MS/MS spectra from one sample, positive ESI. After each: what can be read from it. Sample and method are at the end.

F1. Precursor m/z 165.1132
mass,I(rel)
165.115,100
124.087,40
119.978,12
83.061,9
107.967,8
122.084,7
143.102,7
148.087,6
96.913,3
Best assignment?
Best ion formula, uncertain: C8H13N4+. Elutes at 13.1 min.
Peaks:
- 83.061 C4H7N2+ (C4H6N2 lost)
- 124.087 C6H10N3+ (C2H3N lost)
- 148.087 C8H10N3+ (NH3 lost)
- 165.115 C8H13N4+ precursor

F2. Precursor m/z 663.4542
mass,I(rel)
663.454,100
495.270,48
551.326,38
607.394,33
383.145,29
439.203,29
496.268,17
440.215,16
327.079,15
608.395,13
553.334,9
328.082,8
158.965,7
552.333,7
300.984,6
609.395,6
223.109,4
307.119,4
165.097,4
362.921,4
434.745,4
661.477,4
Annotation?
Tentatively Tris(2,4-di-tert-butylphenyl)phosphate, CC(C)(C)c1ccc(OP(=O)(Oc2ccc(C(C)(C)C)cc2C(C)(C)C)Oc2ccc(C(C)(C)C)cc2C(C)(C)C)c(C(C)(C)C)c1 (C42H63O4P, [M+H]+). Likely class: Organic phosphoric acids and derivatives. Elutes at 13.4 min.
Candidates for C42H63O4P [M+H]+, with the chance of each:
- 0.54 Tris(2,4-di-tert-butylphenyl)phosphate, CC(C)(C)c1ccc(OP(=O)(Oc2ccc(C(C)(C)C)cc2C(C)(C)C)Oc2ccc(C(C)(C)C)cc2C(C)(C)C)c(C(C)(C)C)c1
- 0.46 other
Peaks:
- 223.109 C9H20O4P+
- 439.203 C26H32O4P+
- 495.270 C30H40O4P+
- 551.326 C34H48O4P+
- 607.394 C38H56O4P+ (C4H8 lost)
- 663.454 C42H64O4P+ precursor

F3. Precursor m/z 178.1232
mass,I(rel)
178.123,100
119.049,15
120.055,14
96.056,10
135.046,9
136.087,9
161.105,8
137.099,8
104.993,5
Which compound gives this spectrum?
Best ion formula, uncertain: C11H16NO+. Elutes at 13.2 min.

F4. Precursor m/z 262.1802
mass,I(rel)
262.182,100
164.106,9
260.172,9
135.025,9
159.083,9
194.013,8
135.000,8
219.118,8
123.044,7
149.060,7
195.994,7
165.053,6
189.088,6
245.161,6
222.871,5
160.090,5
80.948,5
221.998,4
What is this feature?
Best ion formula, uncertain: C16H24NO2+. Elutes at 13.4 min.

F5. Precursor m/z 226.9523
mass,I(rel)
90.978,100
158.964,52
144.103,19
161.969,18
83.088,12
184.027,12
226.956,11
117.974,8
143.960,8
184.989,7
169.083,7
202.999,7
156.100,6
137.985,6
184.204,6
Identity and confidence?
Reads as inorganic or metal-containing ion. Elutes at 13.4 min.

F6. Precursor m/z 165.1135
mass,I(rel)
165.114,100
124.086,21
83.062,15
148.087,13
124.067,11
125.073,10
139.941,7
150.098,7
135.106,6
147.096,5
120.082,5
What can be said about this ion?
Best ion formula, uncertain: C8H13N4+. Elutes at 13.3 min.

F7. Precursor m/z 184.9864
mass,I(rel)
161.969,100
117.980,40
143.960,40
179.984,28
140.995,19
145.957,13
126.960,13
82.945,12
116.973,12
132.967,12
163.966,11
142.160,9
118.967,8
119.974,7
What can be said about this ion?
Reads as inorganic or metal-containing ion. Elutes at 13.3 min.

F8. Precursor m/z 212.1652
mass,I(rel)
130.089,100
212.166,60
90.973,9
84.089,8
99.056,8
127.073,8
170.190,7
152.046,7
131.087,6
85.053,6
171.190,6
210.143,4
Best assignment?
Best ion formula, uncertain: C12H22NO2+. This scan alone may not settle the call. Elutes at 13.2 min.

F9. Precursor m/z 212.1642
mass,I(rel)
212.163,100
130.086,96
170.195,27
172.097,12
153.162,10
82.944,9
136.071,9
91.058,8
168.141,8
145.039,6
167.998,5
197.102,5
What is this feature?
Likely formula C12H21NO2 ([M+H]+, ion C12H22NO2+). This scan alone may not settle the call. Elutes at 13.1 min.
Candidates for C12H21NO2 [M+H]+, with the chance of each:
- 0.12 1-(cyclohexylamino)cyclopentane-1-carboxylic acid, O=C(O)C1(NC2CCCCC2)CCCC1
- 0.03 cyclohexyl piperidine-2-carboxylate, O=C(OC1CCCCC1)C1CCCCN1
- 0.03 cyclohexyl piperidine-1-carboxylate, O=C(OC1CCCCC1)N1CCCCC1
- 0.82 other
Peaks:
- 130.086 C6H12NO2+ (C6H10 lost)
- 153.162 C11H21+ (CHNO2 lost)
- 212.163 C12H22NO2+ precursor

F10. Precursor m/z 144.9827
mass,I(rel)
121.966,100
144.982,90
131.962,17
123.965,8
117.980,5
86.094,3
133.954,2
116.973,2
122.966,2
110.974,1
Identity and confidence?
Reads as inorganic or metal-containing ion. Elutes at 13.6 min.

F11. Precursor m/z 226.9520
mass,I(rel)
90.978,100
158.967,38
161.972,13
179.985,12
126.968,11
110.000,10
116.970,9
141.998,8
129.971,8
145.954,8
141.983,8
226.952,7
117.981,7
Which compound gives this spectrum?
Reads as inorganic or metal-containing ion. Elutes at 13.4 min.

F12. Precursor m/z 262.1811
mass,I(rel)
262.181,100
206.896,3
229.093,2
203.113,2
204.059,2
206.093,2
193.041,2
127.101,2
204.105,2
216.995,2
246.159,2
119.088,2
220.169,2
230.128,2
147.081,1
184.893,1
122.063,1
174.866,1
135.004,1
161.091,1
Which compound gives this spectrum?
Best ion formula, uncertain: C16H24NO2+. This scan alone may not settle the call. Elutes at 13.3 min.

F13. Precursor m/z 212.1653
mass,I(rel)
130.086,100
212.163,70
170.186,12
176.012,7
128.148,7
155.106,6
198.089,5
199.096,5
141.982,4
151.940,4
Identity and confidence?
Likely formula C12H21NO2 ([M+H]+, ion C12H22NO2+). This scan alone may not settle the call. Elutes at 13.1 min.
Candidates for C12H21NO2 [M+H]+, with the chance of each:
- 0.12 1-(cyclohexylamino)cyclopentane-1-carboxylic acid, O=C(O)C1(NC2CCCCC2)CCCC1
- 0.03 cyclohexyl piperidine-2-carboxylate, O=C(OC1CCCCC1)C1CCCCN1
- 0.03 cyclohexyl piperidine-1-carboxylate, O=C(OC1CCCCC1)N1CCCCC1
- 0.82 other
Peaks:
- 130.086 C6H12NO2+ (C6H10 lost)
- 155.106 C9H15O2+ (C3H7N lost)
- 212.163 C12H22NO2+ precursor

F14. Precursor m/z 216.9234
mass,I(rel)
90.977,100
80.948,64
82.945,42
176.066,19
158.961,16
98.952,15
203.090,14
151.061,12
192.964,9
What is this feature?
Likely salt cluster ion: C2O2ClF3Na3+. This scan alone may not settle the call. Elutes at 13.6 min.

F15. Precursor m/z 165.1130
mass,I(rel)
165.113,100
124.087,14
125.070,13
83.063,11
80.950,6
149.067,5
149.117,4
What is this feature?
Best ion formula, uncertain: C8H13N4+. This scan alone may not settle the call. Elutes at 13.2 min.

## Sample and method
Sample origin: Mus musculus
Mass spectrometer: Bruker impact HD (Q-TOF)
Preparation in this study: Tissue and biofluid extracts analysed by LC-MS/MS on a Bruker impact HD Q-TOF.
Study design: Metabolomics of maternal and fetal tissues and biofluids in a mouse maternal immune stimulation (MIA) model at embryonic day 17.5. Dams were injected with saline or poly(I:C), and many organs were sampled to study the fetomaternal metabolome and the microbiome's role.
Time: embryonic day 17.5
Dataset: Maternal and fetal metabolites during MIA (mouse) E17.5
